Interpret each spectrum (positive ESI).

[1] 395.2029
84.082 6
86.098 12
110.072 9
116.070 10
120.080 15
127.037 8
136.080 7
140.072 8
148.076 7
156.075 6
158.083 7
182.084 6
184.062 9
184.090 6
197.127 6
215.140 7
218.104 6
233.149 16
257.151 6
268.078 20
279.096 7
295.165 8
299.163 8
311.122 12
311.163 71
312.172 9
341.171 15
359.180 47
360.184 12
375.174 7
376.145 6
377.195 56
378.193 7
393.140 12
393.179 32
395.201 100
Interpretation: Mass differences fit 3 H2O to 341.171, C6H10O5 to 233.149, C6H12O6 to 215.140. Fragments with one fitting formula: 116.070 C5H10NO2+, 84.082 C5H10N+. Ranked ion formulas (unconfirmed): C16H31N2O9+ (70% of fragment height). tR 1.7 min.

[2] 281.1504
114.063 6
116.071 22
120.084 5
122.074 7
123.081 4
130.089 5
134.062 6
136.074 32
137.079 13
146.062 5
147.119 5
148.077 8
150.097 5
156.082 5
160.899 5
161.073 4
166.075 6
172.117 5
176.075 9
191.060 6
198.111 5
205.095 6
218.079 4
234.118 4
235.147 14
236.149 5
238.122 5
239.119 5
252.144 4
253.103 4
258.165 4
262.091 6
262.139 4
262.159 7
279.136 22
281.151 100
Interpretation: Composition C14H21N2O4+; not identified further. A better scan would help confirm this. tR 1.7 min.

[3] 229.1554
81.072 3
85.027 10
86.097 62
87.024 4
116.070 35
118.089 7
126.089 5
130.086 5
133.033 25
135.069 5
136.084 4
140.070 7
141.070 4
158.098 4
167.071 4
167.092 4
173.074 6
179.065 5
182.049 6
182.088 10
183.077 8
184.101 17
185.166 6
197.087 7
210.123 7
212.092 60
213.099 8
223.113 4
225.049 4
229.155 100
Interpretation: Composition C11H21N2O3+; not identified further. A better scan would help confirm this. tR 1.7 min.

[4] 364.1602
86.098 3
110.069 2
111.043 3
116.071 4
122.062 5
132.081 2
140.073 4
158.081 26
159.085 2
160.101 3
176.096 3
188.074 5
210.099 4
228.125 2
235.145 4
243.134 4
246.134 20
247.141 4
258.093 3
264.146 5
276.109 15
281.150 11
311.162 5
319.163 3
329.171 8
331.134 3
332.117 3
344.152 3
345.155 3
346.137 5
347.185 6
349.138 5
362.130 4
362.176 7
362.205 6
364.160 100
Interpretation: Fragments with one fitting formula: 132.081 C9H10N+, 116.071 C5H10NO2+. tR 1.7 min.

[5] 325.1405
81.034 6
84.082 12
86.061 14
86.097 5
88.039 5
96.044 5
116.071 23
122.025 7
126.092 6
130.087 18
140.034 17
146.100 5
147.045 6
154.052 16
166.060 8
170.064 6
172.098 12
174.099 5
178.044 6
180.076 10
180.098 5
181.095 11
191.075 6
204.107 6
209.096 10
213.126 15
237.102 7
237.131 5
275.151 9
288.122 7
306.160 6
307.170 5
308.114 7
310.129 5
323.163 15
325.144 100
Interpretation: Mass differences fit NH3 to 308.114. Fragments with one fitting formula: 140.034 C6H6NO3+, 130.087 C6H12NO2+, 126.092 C7H12NO+, 116.071 C5H10NO2+, 88.039 C3H6NO2+, 86.097 C5H12N+, 86.061 C4H8NO+, 84.082 C5H10N+. Commonly read as 86.097 (leucine or isoleucine immonium), 84.082 (lysine or pipecolate immonium), though other structures fit. tR 1.8 min.

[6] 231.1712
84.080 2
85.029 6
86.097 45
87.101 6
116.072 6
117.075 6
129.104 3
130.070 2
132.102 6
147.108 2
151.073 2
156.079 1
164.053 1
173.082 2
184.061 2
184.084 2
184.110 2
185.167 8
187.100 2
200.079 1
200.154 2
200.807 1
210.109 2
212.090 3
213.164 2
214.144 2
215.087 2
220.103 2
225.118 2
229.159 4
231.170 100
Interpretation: Likely formula C11H22N2O3 ([M+H]+, ion C11H23N2O3+). Likely class: Carboxylic acids and derivatives. A better scan would help confirm this. Estimated probability 0.92. tR 1.8 min.
Chance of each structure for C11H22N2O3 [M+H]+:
CCCCNCC(=O)NC(C(=O)O)C(C)C (30%)
H-Ile-Val-OH, CCC(C)C(N)C(=O)NC(C(=O)O)C(C)C (3%)
Valylleucine, CC(C)CC(NC(=O)C(N)C(C)C)C(=O)O (3%)
something else (64%)
Peak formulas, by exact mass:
231.170 C11H23N2O3+ precursor
132.102 C6H14NO2+ (C5H9NO lost)
129.104 C6H13N2O+
116.072 C5H10NO2+
86.097 C5H12N+
85.029 C4H5O2+
84.080 C5H10N+

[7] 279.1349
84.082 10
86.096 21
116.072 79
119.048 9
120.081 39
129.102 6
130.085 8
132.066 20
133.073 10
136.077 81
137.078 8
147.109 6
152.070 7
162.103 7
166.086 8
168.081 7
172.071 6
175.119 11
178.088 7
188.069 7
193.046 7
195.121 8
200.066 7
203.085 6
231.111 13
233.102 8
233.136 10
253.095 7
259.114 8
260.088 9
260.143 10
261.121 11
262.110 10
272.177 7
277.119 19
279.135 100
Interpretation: [M+H]+ of C14H18N2O4; a weak lead is tyrosyl-proline, NC(Cc1ccc(O)cc1)C(=O)N1CCCC1C(=O)O or something close to it. Likely class: Carboxylic acids and derivatives. Estimated probability 0.50. tR 1.8 min.
Chance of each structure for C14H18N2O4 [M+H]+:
tyrosyl-proline, NC(Cc1ccc(O)cc1)C(=O)N1CCCC1C(=O)O (50%)
something else (50%)
Peak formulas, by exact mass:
279.135 C14H19N2O4+ precursor
231.111 C13H15N2O2+ (CH4O2 lost)
178.088 C10H12NO2+
168.081 C12H10N+
166.086 C9H12NO2+
152.070 C8H10NO2+
136.077 C8H10NO+
132.066 C5H10NO3+
129.102 C6H13N2O+
120.081 C8H10N+
119.048 C8H7O+
116.072 C5H10NO2+
86.096 C5H12N+
84.082 C5H10N+

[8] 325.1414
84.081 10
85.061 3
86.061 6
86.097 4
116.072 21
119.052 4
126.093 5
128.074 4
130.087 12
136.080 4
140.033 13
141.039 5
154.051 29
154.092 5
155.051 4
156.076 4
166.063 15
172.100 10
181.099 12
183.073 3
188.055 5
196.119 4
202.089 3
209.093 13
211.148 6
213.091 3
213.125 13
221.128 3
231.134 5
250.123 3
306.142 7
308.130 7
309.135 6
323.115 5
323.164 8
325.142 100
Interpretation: Fragments with one fitting formula: 130.087 C6H12NO2+, 116.072 C5H10NO2+, 86.097 C5H12N+, 86.061 C4H8NO+, 84.081 C5H10N+. Commonly read as 84.081 (lysine or pipecolate immonium), though other structures fit. tR 1.8 min.

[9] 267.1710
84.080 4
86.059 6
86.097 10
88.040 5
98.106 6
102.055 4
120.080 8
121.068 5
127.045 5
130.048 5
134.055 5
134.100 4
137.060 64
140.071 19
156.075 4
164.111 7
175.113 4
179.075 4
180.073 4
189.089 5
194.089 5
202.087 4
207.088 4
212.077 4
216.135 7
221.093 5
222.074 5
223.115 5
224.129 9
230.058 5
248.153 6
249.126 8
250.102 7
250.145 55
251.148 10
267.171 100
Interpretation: Likely formula C14H22N2O3 ([M+H]+, ion C14H23N2O3+). Estimated probability 0.79. tR 1.8 min.
Chance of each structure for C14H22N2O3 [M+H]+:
COc1cc(CCC(=O)NCCCCN)ccc1O (11%)
something else (89%)
Peak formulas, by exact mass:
267.171 C14H23N2O3+ precursor
250.145 C14H20NO3+ (NH3 lost)
224.129 C12H18NO3+ (C2H5N lost)
175.113 C12H15O+ (C2H8N2O2 lost)
140.071 C7H10NO2+
137.060 C8H9O2+
120.080 C8H10N+
102.055 C4H8NO2+
88.040 C3H6NO2+
86.097 C5H12N+
86.059 C4H8NO+
84.080 C5H10N+

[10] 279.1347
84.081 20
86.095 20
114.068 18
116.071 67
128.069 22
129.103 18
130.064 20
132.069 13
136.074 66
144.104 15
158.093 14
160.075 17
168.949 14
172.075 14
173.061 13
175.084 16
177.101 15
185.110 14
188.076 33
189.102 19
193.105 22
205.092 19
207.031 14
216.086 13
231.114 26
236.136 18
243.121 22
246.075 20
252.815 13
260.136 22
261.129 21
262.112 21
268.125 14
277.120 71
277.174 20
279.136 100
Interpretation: Composition C14H19N2O4+; not identified further. A better scan would help confirm this. tR 1.8 min.

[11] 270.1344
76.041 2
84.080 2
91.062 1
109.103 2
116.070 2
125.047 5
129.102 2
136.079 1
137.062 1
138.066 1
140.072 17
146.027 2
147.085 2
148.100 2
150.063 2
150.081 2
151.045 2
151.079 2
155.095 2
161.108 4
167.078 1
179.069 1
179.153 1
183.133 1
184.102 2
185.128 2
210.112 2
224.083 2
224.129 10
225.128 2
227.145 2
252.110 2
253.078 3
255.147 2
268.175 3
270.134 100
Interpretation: Ion formula probably C13H20NO5+. A better scan would help confirm this. tR 1.8 min.

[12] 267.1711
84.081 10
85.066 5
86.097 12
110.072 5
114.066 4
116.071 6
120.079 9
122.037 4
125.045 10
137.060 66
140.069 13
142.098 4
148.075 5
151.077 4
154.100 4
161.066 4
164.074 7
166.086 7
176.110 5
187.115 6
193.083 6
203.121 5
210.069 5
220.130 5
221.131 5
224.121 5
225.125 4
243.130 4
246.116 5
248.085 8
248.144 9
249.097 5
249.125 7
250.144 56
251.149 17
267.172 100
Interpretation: Likely formula C14H22N2O3 ([M+H]+, ion C14H23N2O3+). Estimated probability 0.89. tR 1.8 min.
Chance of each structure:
COc1cc(CCC(=O)NCCCCN)ccc1O as [M+H]+ (7%)
CCCC=CC(=O)NCCc1ccc(O)c(O)c1 as [M+NH4]+ (in silico) (4%)
something else (89%)
Peak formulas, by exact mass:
267.172 C14H23N2O3+ precursor
250.144 C14H20NO3+ (NH3 lost)
225.125 C11H17N2O3+ (C3H6 lost)
166.086 C9H12NO2+
148.075 C9H10NO+
137.060 C8H9O2+
116.071 C5H10NO2+
86.097 C5H12N+
85.066 C5H9O+
84.081 C5H10N+

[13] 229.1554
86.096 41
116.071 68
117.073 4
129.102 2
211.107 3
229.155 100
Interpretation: [M+H]+ of C11H20N2O3; a weak lead is H-Ile-Pro-OH, CCC(C)C(N)C(=O)N1CCCC1C(=O)O or something close to it. Likely class: Carboxylic acids and derivatives. Estimated probability 0.51. tR 1.8 min.
Chance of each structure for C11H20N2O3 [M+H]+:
H-Ile-Pro-OH, CCC(C)C(N)C(=O)N1CCCC1C(=O)O (18%)
Leucylproline, CC(C)CC(N)C(=O)N1CCCC1C(=O)O (14%)
something else (68%)
Peak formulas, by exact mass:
229.155 C11H21N2O3+ precursor
116.071 C5H10NO2+
86.096 C5H12N+

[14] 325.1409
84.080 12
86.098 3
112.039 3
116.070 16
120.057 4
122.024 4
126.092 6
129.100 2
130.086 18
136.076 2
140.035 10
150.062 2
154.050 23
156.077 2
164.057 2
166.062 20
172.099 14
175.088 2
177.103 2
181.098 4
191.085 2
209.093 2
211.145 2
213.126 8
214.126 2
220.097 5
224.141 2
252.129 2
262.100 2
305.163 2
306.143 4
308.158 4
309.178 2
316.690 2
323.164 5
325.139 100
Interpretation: Ion formula probably C15H21N2O6+. The call may need more than this one scan. Estimated probability 0.71. tR 1.8 min.
Chance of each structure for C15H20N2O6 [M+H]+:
Quinoxalinedione + 2Methyl +, Cc1cc2[nH]c(=O)c(=O)n(CC(O)C(O)C(O)CO)c2cc1C (46%)
Cc1cc2[nH]c(=O)c(=O)[nH]c2c(CC(O)C(O)C(O)CO)c1C (3%)
something else (51%)
Peak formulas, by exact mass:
325.139 C15H21N2O6+ precursor
220.097 C12H14NO3+
211.145 C11H19N2O2+
209.093 C10H13N2O3+
181.098 C9H13N2O2+
177.103 C10H13N2O+
175.088 C10H11N2O+
172.099 C11H12N2+•
166.062 C9H10O3+•
154.050 C7H8NO3+
140.035 C6H6NO3+
136.076 C8H10NO+
130.086 C6H12NO2+
126.092 C7H12NO+
122.024 C6H4NO2+
120.057 C8H8O+•
116.070 C5H10NO2+
112.039 C5H6NO2+
84.080 C5H10N+

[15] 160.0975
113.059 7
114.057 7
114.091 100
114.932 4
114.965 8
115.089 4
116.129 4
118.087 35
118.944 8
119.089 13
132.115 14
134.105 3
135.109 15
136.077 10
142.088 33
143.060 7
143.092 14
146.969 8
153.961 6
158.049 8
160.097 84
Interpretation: Likely formula C7H13NO3 ([M+H]+, ion C7H14NO3+). Estimated probability 0.81. tR 1.9 min.
Peak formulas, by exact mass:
160.097 C7H14NO3+ precursor
118.087 C5H12NO2+ (C2H2O lost)
114.091 C6H12NO+ (CH2O2 lost)
113.059 C6H9O2+ (CH5NO lost)

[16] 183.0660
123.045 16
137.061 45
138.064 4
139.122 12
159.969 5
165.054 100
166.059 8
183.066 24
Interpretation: [M+H]+ of C9H10O4; best candidate, uncertain: 3,5-Dihydroxyphenylpropionoic acid, O=C(O)CCc1cc(O)cc(O)c1. Estimated probability 0.60. tR 1.9 min.
Chance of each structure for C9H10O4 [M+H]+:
3,5-Dihydroxyphenylpropionoic acid, O=C(O)CCc1cc(O)cc(O)c1 (60%)
something else (40%)
Peak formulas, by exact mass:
183.066 C9H11O4+ precursor
165.054 C9H9O3+ (H2O lost)
137.061 C8H9O2+ (CH2O2 lost)
123.045 C7H7O2+ (C2H4O2 lost)

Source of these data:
Source: Mus musculus
Instrument: maXis
Study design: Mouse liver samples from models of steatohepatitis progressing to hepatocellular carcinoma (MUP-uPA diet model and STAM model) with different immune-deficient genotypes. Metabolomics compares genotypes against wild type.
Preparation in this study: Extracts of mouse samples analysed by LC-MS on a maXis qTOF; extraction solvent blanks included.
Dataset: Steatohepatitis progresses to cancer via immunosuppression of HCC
Tags: HCC, NAFLD, NASH
